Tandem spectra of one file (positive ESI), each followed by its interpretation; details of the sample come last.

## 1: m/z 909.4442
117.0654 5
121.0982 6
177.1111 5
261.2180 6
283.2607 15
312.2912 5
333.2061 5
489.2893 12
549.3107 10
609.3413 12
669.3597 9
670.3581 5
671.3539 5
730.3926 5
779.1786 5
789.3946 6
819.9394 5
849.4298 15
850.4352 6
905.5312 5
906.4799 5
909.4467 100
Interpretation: Best ion formula, uncertain: C44H70NaO18+. (p = 0.81). Retention 6.5 min.
Annotated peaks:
- 177.1111: C8H17O4+
- 261.2180: C16H30NaO+
- 333.2061: C20H29O4+
- 489.2893: C21H45O12+
- 549.3107: C23H49O14+
- 669.3597: C36H54NaO10+
- 670.3581: C34H54O13+•
- 849.4298: C44H65O16+ (H5NaO2 lost)
- 909.4467: C44H70NaO18+ precursor

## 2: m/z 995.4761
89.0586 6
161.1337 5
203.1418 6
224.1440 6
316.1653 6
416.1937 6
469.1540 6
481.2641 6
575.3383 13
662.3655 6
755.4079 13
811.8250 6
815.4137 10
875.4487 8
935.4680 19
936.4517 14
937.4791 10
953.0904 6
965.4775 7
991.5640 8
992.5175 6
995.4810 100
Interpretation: Best ion formula, uncertain: C48H76NaO20+. A better scan would help confirm this. Retention 6.6 min.

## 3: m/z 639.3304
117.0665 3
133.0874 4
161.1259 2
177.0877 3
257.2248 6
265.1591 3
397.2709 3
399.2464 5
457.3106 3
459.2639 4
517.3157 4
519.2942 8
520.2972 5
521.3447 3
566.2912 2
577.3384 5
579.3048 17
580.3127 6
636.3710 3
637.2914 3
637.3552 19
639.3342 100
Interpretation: Best ion formula, uncertain: C31H52NaO12+. A better scan would help confirm this. Retention 6.6 min.

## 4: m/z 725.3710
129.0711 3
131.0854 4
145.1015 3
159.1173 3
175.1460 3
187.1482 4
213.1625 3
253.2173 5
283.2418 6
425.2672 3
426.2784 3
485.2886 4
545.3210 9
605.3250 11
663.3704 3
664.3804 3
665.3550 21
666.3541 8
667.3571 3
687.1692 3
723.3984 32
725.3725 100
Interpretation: Best ion formula, uncertain: C35H58NaO14+. A better scan would help confirm this. (p = 0.80). Retention 6.6 min.
Annotated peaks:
- 131.0854: C10H11+
- 145.1015: C11H13+
- 159.1173: C12H15+
- 187.1482: C14H19+
- 213.1625: C16H21+
- 253.2173: C16H29O2+
- 283.2418: C21H31+
- 425.2672: C25H38NaO4+
- 485.2886: C27H42NaO6+
- 605.3250: C31H50NaO10+
- 663.3704: C34H56NaO11+ (CH2O3 lost)
- 665.3550: C35H53O12+ (H5NaO2 lost)
- 666.3541: C33H55NaO12+•
- 725.3725: C35H58NaO14+ precursor

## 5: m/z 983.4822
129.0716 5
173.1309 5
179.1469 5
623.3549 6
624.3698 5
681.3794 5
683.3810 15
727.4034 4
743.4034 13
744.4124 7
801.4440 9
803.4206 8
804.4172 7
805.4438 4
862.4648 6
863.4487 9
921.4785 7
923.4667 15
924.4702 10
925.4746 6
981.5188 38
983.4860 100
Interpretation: Best ion formula, uncertain: C47H76NaO20+. (p = 0.66). Retention 6.6 min.
Annotated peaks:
- 623.3549: C35H52NaO8+
- 804.4172: C39H64O17+•
- 921.4785: C46H74NaO17+ (CH2O3 lost)
- 923.4667: C47H71O18+ (H5NaO2 lost)
- 983.4860: C47H76NaO20+ precursor

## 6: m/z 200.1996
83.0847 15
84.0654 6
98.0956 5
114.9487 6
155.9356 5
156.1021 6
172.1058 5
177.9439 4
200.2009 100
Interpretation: Best ion formula, uncertain: C12H26NO+. A better scan would help confirm this. Retention 6.6 min.

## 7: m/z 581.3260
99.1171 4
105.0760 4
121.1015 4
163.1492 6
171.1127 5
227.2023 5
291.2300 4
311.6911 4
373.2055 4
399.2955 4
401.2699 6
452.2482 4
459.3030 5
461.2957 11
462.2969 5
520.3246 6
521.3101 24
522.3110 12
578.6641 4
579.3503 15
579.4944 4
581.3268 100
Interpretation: Fragments with one fitting formula: 121.1015 C9H13+, 99.1171 C7H15+. Retention 6.6 min.

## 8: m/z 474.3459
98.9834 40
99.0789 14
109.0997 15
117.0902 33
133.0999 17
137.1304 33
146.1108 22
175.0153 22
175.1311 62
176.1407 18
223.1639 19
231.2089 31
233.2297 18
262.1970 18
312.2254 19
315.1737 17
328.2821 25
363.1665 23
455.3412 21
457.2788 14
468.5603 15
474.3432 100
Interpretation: No annotation. Retention 6.6 min.

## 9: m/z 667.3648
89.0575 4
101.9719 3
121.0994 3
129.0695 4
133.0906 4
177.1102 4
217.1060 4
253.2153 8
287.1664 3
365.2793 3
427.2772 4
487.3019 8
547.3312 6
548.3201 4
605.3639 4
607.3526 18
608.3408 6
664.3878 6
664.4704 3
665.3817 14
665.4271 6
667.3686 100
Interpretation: Precursor loses C6H12O6 to 487.3019. Fragments with one fitting formula: 129.0695 C10H9+. Retention 6.7 min.

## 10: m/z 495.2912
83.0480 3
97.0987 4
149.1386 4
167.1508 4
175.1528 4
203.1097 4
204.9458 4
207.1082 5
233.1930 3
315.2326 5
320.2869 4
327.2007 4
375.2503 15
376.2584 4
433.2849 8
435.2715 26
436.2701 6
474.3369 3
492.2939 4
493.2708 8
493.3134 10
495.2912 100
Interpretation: Best ion formula, uncertain: C25H44NaO8+. A better scan would help confirm this. Retention 6.7 min.

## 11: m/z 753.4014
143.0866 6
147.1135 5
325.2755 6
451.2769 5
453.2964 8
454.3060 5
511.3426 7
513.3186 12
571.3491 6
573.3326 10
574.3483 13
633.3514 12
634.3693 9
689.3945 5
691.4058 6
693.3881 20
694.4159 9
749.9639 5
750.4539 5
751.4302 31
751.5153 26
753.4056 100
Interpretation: Not annotated. Retention 6.7 min.

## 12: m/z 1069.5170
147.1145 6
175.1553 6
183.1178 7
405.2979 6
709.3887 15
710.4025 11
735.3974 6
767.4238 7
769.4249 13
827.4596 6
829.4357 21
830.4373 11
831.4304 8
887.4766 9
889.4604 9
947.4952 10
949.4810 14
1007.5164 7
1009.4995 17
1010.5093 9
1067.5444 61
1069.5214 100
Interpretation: Best ion formula, uncertain: C51H82NaO22+. (p = 0.52). Retention 6.7 min.
Annotated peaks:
- 709.3887: C39H58NaO10+
- 769.4249: C36H65O17+
- 1007.5164: C50H80NaO19+ (CH2O3 lost)
- 1069.5214: C51H82NaO22+ precursor

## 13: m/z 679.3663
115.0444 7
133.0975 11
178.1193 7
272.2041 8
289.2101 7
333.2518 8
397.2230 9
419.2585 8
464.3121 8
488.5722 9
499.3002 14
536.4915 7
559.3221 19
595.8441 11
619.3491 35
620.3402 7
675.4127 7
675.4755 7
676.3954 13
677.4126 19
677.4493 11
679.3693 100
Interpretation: Best ion formula, uncertain: C34H56NaO12+. Retention 6.7 min.

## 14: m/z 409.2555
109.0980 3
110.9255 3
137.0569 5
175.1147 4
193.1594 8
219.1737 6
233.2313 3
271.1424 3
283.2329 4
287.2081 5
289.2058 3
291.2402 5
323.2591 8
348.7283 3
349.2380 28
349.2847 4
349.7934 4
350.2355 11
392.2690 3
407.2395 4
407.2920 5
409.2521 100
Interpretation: Best ion formula, uncertain: C21H38NaO6+. A better scan would help confirm this. Retention 6.7 min.

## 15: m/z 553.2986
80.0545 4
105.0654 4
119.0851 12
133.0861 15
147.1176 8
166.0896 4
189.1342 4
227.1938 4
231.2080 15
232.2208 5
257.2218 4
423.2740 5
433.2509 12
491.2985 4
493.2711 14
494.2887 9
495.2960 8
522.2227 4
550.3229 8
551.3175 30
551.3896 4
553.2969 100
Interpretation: Fragments with one fitting formula: 147.1176 C11H15+, 133.0861 C6H13O3+, 119.0851 C9H11+, 105.0654 C3H9N2O2+. Often a marker: 133.0861 (polyethylene glycol unit); isomers are possible. Retention 6.7 min.

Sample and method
Organism or sample type: Homo sapiens
Acquired on: maXis
Study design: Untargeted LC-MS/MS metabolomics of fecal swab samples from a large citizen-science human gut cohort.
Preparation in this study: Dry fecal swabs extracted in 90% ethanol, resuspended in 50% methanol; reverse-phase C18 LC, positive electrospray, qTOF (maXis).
Clinical group: healthy
Material: feces
Extract: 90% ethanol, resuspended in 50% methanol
Dataset: AmericanGut3K dataset
